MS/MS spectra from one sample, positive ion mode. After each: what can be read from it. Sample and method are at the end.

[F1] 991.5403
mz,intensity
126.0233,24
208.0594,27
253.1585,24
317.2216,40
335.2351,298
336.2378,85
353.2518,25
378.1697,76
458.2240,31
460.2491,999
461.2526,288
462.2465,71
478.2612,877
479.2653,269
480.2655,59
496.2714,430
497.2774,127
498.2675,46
Ion formula probably C52H83N2O12S2+. Another ion of the same compound would help confirm this. Observed at 4.1 min.

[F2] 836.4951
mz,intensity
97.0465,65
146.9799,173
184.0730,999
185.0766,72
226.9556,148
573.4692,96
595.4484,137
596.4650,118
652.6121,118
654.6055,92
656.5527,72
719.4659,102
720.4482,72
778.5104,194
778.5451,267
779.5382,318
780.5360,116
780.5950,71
Ion formula probably C36H81NNaO14P2+. Another ion of the same compound would help confirm this. Observed at 7.4 min.

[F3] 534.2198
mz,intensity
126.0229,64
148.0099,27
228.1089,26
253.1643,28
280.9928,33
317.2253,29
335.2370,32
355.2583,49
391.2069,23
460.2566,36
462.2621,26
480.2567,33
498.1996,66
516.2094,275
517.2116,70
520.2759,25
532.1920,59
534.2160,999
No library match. Tentative formulas, best first: C27H33N3NaO7+, score 0.28. Neutral losses: H2O to 516.2094, 2 H2O to 498.1996. Observed at 4.1 min.

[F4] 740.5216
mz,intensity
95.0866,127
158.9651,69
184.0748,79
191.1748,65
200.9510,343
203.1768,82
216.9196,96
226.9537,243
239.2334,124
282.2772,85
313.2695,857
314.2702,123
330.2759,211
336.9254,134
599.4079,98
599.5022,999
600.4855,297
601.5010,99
The ion is C41H75NO8P+. Observed at 12.2 min.

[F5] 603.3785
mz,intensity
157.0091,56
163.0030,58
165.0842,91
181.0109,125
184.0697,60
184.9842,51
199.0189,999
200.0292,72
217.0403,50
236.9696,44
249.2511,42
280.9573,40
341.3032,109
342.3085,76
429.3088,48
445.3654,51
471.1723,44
Ion formula probably C33H56NaO8+. A better scan would help confirm this. Observed at 6.7 min.

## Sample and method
Source given for the study: animalia
Instrument: maXis
Preparation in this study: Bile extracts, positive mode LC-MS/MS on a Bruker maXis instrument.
Method: positive mode LC-MS/MS, maXis
Material: bile
Data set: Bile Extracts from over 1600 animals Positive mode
Tags: Bile Acids, Animals, Bile Salts
